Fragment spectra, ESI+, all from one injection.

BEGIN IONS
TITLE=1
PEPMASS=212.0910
176.0699 100 C10H10NO2+
148.0748 62 C9H10NO+
120.0806 52 C8H10N+
148.0388 32 C8H6NO2+
135.0313 28
120.0436 16 C7H6NO+
177.0705 16
194.0818 14 C10H12NO3+
133.0514 10
103.0548 10 C8H7+
END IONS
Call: [M+H]+ of C10H13NO4; a weak lead is CC(O)CNc1c(O)cccc1C(=O)O or something close to it. Confidence 0.59. Observed at 0.6 min.
Chance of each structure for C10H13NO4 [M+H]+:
- CC(O)CNc1cc(C(=O)O)ccc1O (0.17)
- CC(O)CNc1c(O)cccc1C(=O)O (0.10)
- CC(O)CNc1ccc(O)c(C(=O)O)c1 (in silico) (0.07)
- none of these (0.66)

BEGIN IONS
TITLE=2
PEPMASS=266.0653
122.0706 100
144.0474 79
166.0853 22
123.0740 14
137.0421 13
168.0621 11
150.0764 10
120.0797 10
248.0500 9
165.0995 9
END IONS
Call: Tentative composition C12H12NO6+. Another ion of the same compound would help confirm this. Some main peaks are unassigned, so the spectrum may be mixed. Observed at 0.6 min.

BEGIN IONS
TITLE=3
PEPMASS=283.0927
136.0391 100 C7H6NO2+
248.0547 46 C12H10NO5+
154.0490 40 C7H8NO3+
130.0493 19 C5H8NO3+
108.0444 16 C6H6NO+
266.0648 11 C12H12NO6+
201.0652 8 C11H9N2O2+
137.0422 8
249.0571 8
202.0480 8 C11H8NO3+
END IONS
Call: Tentatively NC(CCC(=O)Nc1ccc(O)c(C(=O)O)c1)C(=O)O (C12H14N2O6, [M+H]+). Class: Carboxylic acids and derivatives. Confidence 0.54. Observed at 0.7 min.
Chance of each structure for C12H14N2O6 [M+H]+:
- NC(CCC(=O)Nc1ccc(O)c(C(=O)O)c1)C(=O)O (0.54)
- Nc1ccc(O)c(C(=O)O)c1C(=O)CCC(N)C(=O)O (0.04)
- none of these (0.42)

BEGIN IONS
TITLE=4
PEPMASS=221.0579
185.0819 100 C10H9N4+
186.0884 95
108.0686 52
107.0600 44 C6H7N2+
221.0572 40 C10H10ClN4+ (precursor)
169.0596 18
130.0635 17
158.0686 17
123.0920 16
176.0743 16
END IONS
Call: Tentative composition C10H10ClN4+. Confidence 0.59. Observed at 0.7 min.
Chance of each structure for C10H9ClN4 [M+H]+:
- Cc1cc2cc3n(c2nn1)N=C(Cl)CC3 (0.13)
- none of these (0.87)

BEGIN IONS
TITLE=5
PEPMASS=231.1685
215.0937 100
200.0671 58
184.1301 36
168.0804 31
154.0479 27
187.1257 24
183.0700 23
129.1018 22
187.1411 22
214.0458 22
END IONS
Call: Tentative composition C11H23N2O3+. This scan alone may not settle the call. Some main peaks are unassigned, so the spectrum may be mixed. Observed at 0.7 min.

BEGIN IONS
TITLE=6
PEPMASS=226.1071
135.0309 100
162.0541 58 C9H8NO2+
153.0401 43
134.0603 27 C8H8NO+
136.0349 25
106.0646 25 C7H8N+
126.0542 21 C6H8NO2+
226.1082 21 C11H16NO4+ (precursor)
107.0354 20
180.0631 18
END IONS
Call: Likely formula C11H15NO4 ([M+H]+, ion C11H16NO4+). This scan alone may not settle the call. Confidence 0.75. Observed at 0.8 min.

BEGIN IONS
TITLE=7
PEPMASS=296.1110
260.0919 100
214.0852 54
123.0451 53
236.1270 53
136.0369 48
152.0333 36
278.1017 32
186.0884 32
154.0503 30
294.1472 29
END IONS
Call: Candidate ion formulas, none certain: C14H18NO6+ (75% of fragment height). Top candidate: [M+H]+ of C14H17NO6. If C14H18NO6+: assigned ions: 278.1017 C14H16NO5+, 260.0919 C14H14NO4+, 214.0852 C13H12NO2+, 154.0503 C7H8NO3+, 152.0333 C7H6NO3+, 123.0451 C7H7O2+. Mass differences fit H2O to 278.1017. Observed at 0.8 min.

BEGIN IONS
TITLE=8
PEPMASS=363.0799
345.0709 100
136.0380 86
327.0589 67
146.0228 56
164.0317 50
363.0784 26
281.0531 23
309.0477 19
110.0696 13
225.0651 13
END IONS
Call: Candidate ion formulas, none certain: C14H16N2NaO8+ (83% of fragment height). Top candidate: [M+Na]+ of C14H16N2O8. If C14H16N2NaO8+: assigned ions: 345.0709 C14H14N2NaO7+, 225.0651 C13H9N2O2+, 164.0317 C6H7NNaO3+, 136.0380 C7H6NO2+. Mass differences fit 2 H2O to 327.0589, 3 H2O to 309.0477. Observed at 0.9 min.

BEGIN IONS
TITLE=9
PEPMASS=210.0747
162.0544 100 C9H8NO2+
144.0437 67 C9H6NO+
148.0388 22 C8H6NO2+
163.0581 15
118.0647 15 C8H8N+
116.0503 15 C8H6N+
135.0307 13
146.0591 12 C9H8NO+
174.0535 11 C10H8NO2+
134.0599 10 C8H8NO+
END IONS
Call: Likely formula C10H11NO4 ([M+H]+, ion C10H12NO4+). Confidence 0.76. Observed at 0.9 min.

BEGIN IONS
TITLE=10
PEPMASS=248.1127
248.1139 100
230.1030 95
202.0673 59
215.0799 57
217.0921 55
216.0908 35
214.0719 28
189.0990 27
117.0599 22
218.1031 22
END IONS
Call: Tentative composition C11H14N5O2+. This scan alone may not settle the call. Observed at 1.0 min.

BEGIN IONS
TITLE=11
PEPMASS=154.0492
108.0453 100 C6H6NO+
136.0395 48 C7H6NO2+
109.0456 16
137.0453 14
134.0603 13
138.0513 9
113.9652 6
135.0326 6
120.0887 6
95.9397 6
END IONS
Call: Likely formula C7H7NO3 ([M+H]+, ion C7H8NO3+). This scan alone may not settle the call. Confidence 0.72. Observed at 1.1 min.

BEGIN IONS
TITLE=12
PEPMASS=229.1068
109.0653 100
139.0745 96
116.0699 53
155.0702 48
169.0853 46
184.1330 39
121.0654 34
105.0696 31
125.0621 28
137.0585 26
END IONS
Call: Mass differences fit C2H4O2 to 169.0853. Fragments with one fitting formula: 121.0654 C8H9O+, 109.0653 C7H9O+, 105.0696 C8H9+. Observed at 1.1 min.

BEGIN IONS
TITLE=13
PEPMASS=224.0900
135.0309 100
190.0838 33
153.0420 32
160.0761 28 C10H10NO+
188.0692 26 C11H10NO2+
161.1071 24
178.9989 23
132.0803 21 C9H10N+
160.9901 19
96.9744 18
END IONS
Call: Likely formula C11H13NO4 ([M+H]+, ion C11H14NO4+). This scan alone may not settle the call. Confidence 0.90. Observed at 1.2 min.

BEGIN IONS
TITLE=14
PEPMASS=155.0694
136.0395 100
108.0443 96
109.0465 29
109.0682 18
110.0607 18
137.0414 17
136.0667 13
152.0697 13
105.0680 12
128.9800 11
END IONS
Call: Fragments with one fitting formula: 110.0607 C6H8NO+. Observed at 1.2 min.

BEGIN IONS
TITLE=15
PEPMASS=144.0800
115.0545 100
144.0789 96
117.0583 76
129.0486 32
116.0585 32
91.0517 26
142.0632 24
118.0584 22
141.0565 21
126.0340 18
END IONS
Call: Fragments with one fitting formula: 115.0545 C9H7+. Observed at 1.3 min.

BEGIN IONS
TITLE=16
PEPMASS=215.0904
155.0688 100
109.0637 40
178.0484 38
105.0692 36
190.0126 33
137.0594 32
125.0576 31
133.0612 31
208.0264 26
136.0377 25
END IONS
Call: Tentative composition C10H15O5+. Some main peaks are unassigned, so the spectrum may be mixed. Observed at 1.3 min.

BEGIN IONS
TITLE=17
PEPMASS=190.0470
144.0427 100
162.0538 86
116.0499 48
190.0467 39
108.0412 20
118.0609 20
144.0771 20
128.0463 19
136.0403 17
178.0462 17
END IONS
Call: Likely formula C8H9NO3 ([M+Na]+, ion C8H9NNaO3+). Observed at 1.3 min.

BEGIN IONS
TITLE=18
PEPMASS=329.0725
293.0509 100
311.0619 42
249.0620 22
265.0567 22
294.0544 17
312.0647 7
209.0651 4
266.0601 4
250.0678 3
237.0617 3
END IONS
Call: Candidate ion formulas, none certain: C11H13N4O8+ (80% of fragment height). Top candidate: [M+H]+ of C11H12N4O8. If C11H13N4O8+: main product ions: 311.0619 C11H11N4O7+, 293.0509 C11H9N4O6+, 265.0567 C10H9N4O5+. Mass differences fit H2O to 311.0619, 2 H2O to 293.0509, CH2O2 + H2O to 265.0567. Observed at 1.3 min.

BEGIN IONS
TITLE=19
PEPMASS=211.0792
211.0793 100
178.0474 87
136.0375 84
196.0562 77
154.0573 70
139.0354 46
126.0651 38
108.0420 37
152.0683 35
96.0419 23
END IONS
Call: No annotation. Observed at 1.3 min.

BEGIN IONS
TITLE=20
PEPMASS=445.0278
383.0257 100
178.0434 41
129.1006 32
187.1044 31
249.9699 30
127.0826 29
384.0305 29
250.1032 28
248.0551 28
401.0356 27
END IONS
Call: Mass differences fit CO2 to 401.0356. Observed at 1.4 min.

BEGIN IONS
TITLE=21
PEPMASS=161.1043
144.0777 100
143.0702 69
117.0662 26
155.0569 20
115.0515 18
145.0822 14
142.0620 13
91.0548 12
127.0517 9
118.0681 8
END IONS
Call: Mass differences fit NH3 to 144.0777. Observed at 1.4 min.

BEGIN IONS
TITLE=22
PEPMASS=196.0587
136.0379 100 C7H6NO2+
108.0436 92 C6H6NO+
178.0479 36
137.0411 8
109.0463 7
110.0586 5 C6H8NO+
150.0528 5
179.0494 4
152.0681 2
109.0268 2
END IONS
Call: [M+H]+ of C9H9NO4, probably N-Acetyl Mesalazine, CC(=O)Nc1ccc(O)c(C(=O)O)c1. Class: Benzene and substituted derivatives. Confidence 0.86. Observed at 1.4 min.
Chance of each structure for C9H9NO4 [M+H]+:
- N-Acetyl Mesalazine, CC(=O)Nc1ccc(O)c(C(=O)O)c1 (0.86)
- none of these (0.14)

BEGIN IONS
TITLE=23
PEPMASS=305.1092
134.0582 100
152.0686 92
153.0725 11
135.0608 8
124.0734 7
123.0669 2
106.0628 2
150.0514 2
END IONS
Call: Candidate ion formulas, none certain: C10H17N4O7+ (77% of fragment height). Observed at 1.4 min.

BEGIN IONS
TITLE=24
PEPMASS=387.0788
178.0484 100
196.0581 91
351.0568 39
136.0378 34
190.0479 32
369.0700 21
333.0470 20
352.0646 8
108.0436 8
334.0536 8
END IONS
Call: Candidate ion formulas, none certain: C16H16N2NaO8+ (94% of fragment height). Top candidate: [M+Na]+ of C16H16N2O8. If C16H16N2NaO8+: main product ions: 369.0700 C16H14N2NaO7+, 196.0581 C7H11NNaO4+, 108.0436 C6H6NO+. Mass differences fit 2 H2O to 351.0568, 3 H2O to 333.0470. Observed at 1.4 min.

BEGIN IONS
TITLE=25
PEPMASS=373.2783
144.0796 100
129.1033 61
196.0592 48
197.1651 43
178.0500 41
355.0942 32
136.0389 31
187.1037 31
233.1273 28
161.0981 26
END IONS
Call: Unknown. Observed at 1.6 min.

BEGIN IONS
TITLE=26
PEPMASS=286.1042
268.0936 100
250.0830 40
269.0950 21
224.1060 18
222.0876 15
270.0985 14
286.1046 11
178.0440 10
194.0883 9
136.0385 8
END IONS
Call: Candidate ion formulas, none certain: C11H16N3O6+ (56% of fragment height). Top candidate: [M+H]+ of C11H15N3O6. If C11H16N3O6+: fragments: 268.0936 C11H14N3O5+, 250.0830 C11H12N3O4+, 222.0876 C10H12N3O3+, 178.0440 C4H8N3O5+, 136.0385 C7H6NO2+. Mass differences fit H2O to 268.0936, 2 H2O to 250.0830, CH2O2 + H2O to 222.0876. Observed at 1.6 min.

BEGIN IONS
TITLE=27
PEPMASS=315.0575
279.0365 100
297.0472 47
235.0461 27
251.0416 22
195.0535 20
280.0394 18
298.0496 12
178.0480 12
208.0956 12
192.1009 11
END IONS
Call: Candidate ion formulas, none certain: C13H10F3N2O4+ (80% of fragment height). Mass differences fit H2O to 297.0472, 2 H2O to 279.0365, CH2O2 + H2O to 251.0416. Observed at 1.6 min.

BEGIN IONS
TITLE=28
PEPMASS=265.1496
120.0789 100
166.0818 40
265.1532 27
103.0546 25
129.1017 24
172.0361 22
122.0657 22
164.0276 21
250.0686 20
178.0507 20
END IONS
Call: No annotation. Observed at 1.7 min.

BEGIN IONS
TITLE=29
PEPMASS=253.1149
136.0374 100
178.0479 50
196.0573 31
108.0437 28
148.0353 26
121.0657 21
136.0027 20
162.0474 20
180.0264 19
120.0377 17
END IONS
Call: No annotation. Observed at 1.7 min.

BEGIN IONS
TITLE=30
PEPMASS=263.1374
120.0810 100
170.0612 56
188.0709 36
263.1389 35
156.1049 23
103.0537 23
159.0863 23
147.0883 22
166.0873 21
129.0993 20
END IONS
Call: Tentative composition C14H19N2O3+. This scan alone may not settle the call. Observed at 1.7 min.

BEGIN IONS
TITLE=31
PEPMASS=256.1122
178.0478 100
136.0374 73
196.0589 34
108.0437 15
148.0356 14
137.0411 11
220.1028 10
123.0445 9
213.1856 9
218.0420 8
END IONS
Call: Fragments with one fitting formula: 123.0445 C7H7O2+. Observed at 1.7 min.

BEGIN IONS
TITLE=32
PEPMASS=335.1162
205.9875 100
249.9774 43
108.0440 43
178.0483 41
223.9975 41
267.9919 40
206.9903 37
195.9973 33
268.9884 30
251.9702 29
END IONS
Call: No annotation. Observed at 1.7 min.

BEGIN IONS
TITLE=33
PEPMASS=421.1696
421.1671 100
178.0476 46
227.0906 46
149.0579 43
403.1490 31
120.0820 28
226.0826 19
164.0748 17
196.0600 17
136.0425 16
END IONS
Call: Unassigned. Observed at 1.8 min.

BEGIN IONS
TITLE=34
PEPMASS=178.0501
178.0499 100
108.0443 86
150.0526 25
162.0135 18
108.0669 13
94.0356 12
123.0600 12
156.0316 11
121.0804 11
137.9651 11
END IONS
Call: Likely formula C9H7NO3 ([M+H]+, ion C9H8NO3+). Observed at 1.8 min.

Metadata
The study covers: Homo sapiens, Rattus norvegicus
Instrument: maXis
Preparation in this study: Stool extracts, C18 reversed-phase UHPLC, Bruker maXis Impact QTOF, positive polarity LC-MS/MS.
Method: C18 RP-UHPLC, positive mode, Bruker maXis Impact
Material: stool
Project: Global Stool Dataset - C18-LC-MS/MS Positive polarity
